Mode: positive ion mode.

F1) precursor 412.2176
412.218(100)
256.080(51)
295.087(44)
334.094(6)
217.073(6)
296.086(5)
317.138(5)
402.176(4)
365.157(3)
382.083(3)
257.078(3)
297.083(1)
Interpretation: [M+NH4]+ of C17H30O10; a weak lead is CC(C)=CCCOC1OC(COC2OCC(O)(CO)C2O)C(O)C(O)C1O or something close to it. A better scan would help confirm this. Estimated probability 0.51.
Peak formulas, by exact mass: 217.073: C12H11NO3+• | 412.218: C17H34NO10+ (precursor)

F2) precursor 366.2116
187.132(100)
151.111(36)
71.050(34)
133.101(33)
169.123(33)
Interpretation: C16H32NO8+; most likely C16H28O8 as [M+NH4]+. No structure assigned. Estimated probability 0.71.
Peak formulas, by exact mass: 71.050: C4H7O+ | 133.101: C10H13+ | 151.111: C10H15O+ | 169.123: C10H17O2+ (loss of C6H15NO6) | 187.132: C10H19O3+ (loss of C6H13NO5)

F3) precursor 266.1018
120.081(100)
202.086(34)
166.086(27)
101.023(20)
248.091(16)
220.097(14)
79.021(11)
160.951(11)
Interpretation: [M+H]+ of C13H15NO5, probably N-succinyl-phenylalanine, O=C(O)CCC(=O)NC(Cc1ccccc1)C(=O)O. Estimated probability 0.74.
Peak formulas, by exact mass: 101.023: C4H5O3+ (*C(=O)CCC(=O)O) | 120.081: C8H10N+ phenylalanine immonium | 166.086: C9H12NO2+ (*NC(Cc1ccccc1)C(=O)O) | 202.086: C12H12NO2+ (loss of CH2O2 + H2O) | 220.097: C12H14NO3+ (loss of CH2O2) | 248.091: C13H14NO4+ (loss of H2O)
Ranked candidates for C13H15NO5 [M+H]+: N-succinyl-phenylalanine, O=C(O)CCC(=O)NC(Cc1ccccc1)C(=O)O: 0.74 | none of these: 0.26

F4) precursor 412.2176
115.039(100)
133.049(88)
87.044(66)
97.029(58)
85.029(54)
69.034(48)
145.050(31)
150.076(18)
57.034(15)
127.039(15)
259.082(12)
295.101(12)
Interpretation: [M+NH4]+ of C17H30O10; a weak lead is CC(C)=CCCOC1OC(COC2OCC(O)(CO)C2O)C(O)C(O)C1O or something close to it. Estimated probability 0.52.
Peak formulas, by exact mass: 57.034: C3H5O+ | 69.034: C4H5O+ | 85.029: C4H5O2+ | 87.044: C4H7O2+ | 97.029: C5H5O2+ | 115.039: C5H7O3+ | 127.039: C6H7O3+ | 133.049: C5H9O4+ | 145.050: C6H9O4+ | 150.076: C5H12NO4+

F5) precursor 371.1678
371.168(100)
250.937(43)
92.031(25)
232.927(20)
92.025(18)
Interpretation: Composition C16H28NaO8+; not identified further. This ion alone may not settle the call.

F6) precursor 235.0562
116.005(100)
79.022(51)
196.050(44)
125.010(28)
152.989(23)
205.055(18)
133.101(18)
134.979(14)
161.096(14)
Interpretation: No formula scored well. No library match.

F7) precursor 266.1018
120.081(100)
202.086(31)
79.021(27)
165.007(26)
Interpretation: Ion formula probably C13H16NO5+. Estimated probability 0.67.
Peak formulas, by exact mass: 120.081: C8H10N+ (loss of C5H6O5) | 202.086: C12H12NO2+ (loss of CH2O2 + H2O)
Ranked candidates for C13H15NO5 [M+H]+: N-succinyl-phenylalanine, O=C(O)CCC(=O)NC(Cc1ccccc1)C(=O)O: 0.45 | none of these: 0.55

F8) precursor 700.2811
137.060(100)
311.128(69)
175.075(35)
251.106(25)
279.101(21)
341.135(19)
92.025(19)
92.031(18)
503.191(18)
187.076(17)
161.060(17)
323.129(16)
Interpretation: [M+NH4]+ of C32H42O16; a weak lead is COc1cc(C2Oc3c(OC)cc(C=CCOC4OC(CO)C(O)C(O)C4O)cc3C2CO)ccc1OC1OC(CO)C(O)C(O)C1O or something close to it. Class: 2-arylbenzofuran flavonoids. Estimated probability 0.53.
Peak formulas, by exact mass: 137.060: C8H9O2+ | 161.060: C10H9O2+ | 175.075: C11H11O2+ | 187.076: C12H11O2+ | 251.106: C17H15O2+ | 279.101: C18H15O3+ | 311.128: C19H19O4+ | 323.129: C20H19O4+ | 503.191: C26H31O10+ (loss of C6H15NO6)

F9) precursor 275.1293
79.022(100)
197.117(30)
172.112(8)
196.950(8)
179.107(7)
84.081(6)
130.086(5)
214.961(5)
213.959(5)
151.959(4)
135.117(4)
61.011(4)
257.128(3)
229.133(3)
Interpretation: Small ions: 172.112 C12H14N+, 84.081 C5H10N+. No formula scored well. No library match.

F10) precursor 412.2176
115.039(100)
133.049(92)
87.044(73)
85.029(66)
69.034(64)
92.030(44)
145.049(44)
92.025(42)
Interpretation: [M+NH4]+ of C17H30O10; a weak lead is CC(C)=CCCOC1OC(COC2OCC(O)(CO)C2O)C(O)C(O)C1O or something close to it. Class: Fatty Acyls. Estimated probability 0.51.
Peak formulas, by exact mass: 69.034: C4H5O+ | 85.029: C4H5O2+ | 87.044: C4H7O2+ | 115.039: C5H7O3+ | 133.049: C5H9O4+ | 145.049: C6H9O4+

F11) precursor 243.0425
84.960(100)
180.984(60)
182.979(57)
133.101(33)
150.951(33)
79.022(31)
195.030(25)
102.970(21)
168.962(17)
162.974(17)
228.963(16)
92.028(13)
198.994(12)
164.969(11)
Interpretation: Likely inorganic or metal-containing ion. Estimated probability 0.80.

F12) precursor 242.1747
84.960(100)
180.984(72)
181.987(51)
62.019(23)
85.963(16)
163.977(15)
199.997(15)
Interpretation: Likely inorganic or metal-containing ion. Estimated probability 0.80.

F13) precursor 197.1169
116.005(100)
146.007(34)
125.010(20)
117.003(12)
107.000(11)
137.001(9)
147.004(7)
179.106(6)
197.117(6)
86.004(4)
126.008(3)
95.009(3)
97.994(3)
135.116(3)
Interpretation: Composition C11H17O3+; not identified further. Some main peaks are unassigned, so the spectrum may be mixed.

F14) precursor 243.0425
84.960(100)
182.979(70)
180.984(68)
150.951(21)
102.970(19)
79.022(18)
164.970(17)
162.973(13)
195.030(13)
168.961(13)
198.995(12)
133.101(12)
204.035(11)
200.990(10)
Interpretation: Likely inorganic or metal-containing ion. Estimated probability 0.80.

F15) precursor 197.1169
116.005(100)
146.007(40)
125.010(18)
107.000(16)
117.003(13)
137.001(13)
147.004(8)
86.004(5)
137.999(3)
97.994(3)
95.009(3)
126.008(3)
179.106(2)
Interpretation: Composition C11H17O3+; not identified further. Some main peaks are unassigned, so the spectrum may be mixed.

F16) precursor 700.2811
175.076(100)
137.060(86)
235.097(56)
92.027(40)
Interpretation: [M+NH4]+ of C32H42O16; a weak lead is Pinoresinol diglucoside, COc1cc(C2OCC3C(c4ccc(OC5OC(CO)C(O)C(O)C5O)c(OC)c4)OCC23)ccc1OC1OC(CO)C(O)C(O)C1O or something close to it. Estimated probability 0.51.
Peak formulas, by exact mass: 137.060: C8H9O2+ | 175.076: C11H11O2+ | 235.097: C13H15O4+
Ranked candidates for C32H42O16 [M+NH4]+: Pinoresinol diglucoside, COc1cc(C2OCC3C(c4ccc(OC5OC(CO)C(O)C(O)C5O)c(OC)c4)OCC23)ccc1OC1OC(CO)C(O)C(O)C1O: 0.51 | COc1cc(C2OCC3C(c4ccc(OC5OC(OC)C(O)C(O)C5O)c(OC)c4)OCC23)ccc1OC1OC(CO)C(O)C(O)C1O: 0.03 | none of these: 0.46

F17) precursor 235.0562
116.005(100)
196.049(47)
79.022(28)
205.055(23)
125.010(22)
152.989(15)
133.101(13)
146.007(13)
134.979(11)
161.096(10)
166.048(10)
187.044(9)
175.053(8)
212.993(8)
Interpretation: No formula scored well. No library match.

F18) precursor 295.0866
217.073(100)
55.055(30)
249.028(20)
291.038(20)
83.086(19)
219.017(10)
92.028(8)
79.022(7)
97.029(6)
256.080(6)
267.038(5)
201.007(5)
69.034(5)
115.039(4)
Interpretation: Small ions: 97.029 C5H5O2+, 83.086 C6H11+. No formula scored well. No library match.

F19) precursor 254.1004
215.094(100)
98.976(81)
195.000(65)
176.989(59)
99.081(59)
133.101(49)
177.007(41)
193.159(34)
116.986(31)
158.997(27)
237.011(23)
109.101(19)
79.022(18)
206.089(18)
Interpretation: Small ions: 109.101 C8H13+, 99.081 C6H11O+. No formula scored well. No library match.

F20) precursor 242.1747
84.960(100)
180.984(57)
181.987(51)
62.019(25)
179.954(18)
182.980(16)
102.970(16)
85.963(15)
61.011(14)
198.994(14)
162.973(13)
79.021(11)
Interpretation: Likely inorganic or metal-containing ion. Estimated probability 0.80.

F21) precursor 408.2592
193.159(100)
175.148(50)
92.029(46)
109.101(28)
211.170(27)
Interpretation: Ion formula probably C19H38NO8+. Estimated probability 0.67.
Peak formulas, by exact mass: 109.101: C8H13+ | 175.148: C13H19+ | 193.159: C13H21O+ | 211.170: C13H23O2+ (loss of C6H15NO6)
Ranked candidates for C19H34O8 [M+NH4]+: CC1=C(CCC(C)O)C(C)(C)C(OC2OC(CO)C(O)C(O)C2O)C(O)C1: 0.21 | 7-Megastigmene-3,6,9-triol 9-glucoside, CC(C=CC1(O)C(C)CC(O)CC1(C)C)OC1OC(CO)C(O)C(O)C1O: 0.06 | none of these: 0.73

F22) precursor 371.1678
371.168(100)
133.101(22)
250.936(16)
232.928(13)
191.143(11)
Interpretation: Ion formula probably C16H28NaO8+. This ion alone may not settle the call. Estimated probability 0.87.
Peak formulas, by exact mass: 133.101: C10H13+ | 191.143: C13H19O+ (loss of C3H9NaO7) | 371.168: C16H28NaO8+ (precursor)

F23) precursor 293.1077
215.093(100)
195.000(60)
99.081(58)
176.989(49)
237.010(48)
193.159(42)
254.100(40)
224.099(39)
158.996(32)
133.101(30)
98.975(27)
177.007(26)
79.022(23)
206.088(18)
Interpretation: No formula scored well. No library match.

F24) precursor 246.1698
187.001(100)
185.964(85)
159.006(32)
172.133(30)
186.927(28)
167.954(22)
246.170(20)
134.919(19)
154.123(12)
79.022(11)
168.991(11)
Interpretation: Small ions: 172.133 C9H18NO2+, 154.123 C9H16NO+. No formula scored well. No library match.

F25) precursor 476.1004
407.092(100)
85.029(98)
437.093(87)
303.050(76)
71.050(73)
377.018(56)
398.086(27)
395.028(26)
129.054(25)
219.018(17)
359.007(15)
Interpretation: Small ions: 129.054 C6H9O3+, 85.029 C4H5O2+. No formula scored well. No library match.

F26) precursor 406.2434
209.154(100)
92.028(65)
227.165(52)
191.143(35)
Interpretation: [M+NH4]+ of C19H32O8; a weak lead is CC(=O)CCC1=C(C)C(OC2OC(CO)C(O)C(O)C2O)C(O)CC1(C)C or something close to it. Estimated probability 0.60.
Peak formulas, by exact mass: 191.143: C13H19O+ | 209.154: C13H21O2+ (loss of C6H15NO6) | 227.165: C13H23O3+ (loss of C6H13NO5)
Ranked candidates for C19H32O8 [M+NH4]+: CC(=O)CCC1=C(C)C(OC2OC(CO)C(O)C(O)C2O)C(O)CC1(C)C: 0.60 | 9,13-Dihydroxy-4-megastigmen-3-one 9-glucoside, CC(CCC1C(CO)=CC(=O)CC1(C)C)OC1OC(CO)C(O)C(O)C1O: 0.06 | icariside B5, CC1=CC(=O)CC(C)(C)C1(O)CCC(C)OC1OC(CO)C(O)C(O)C1O: 0.05 | none of these: 0.29

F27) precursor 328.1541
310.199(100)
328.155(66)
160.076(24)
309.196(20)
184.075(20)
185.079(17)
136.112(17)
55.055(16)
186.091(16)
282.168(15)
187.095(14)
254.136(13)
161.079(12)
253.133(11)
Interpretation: Ion formula probably C19H22NO4+.

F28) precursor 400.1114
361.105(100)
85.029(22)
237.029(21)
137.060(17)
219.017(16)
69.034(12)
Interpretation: Small ions: 85.029 C4H5O2+, 69.034 C4H5O+. No formula scored well. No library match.

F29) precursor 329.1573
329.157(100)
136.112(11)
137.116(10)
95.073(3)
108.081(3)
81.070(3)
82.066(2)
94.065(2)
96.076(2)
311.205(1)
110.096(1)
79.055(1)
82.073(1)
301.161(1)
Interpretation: Composition C19H22NO4+; not identified further. What was isolated is the M+1 isotope of that ion. Estimated probability 0.90.
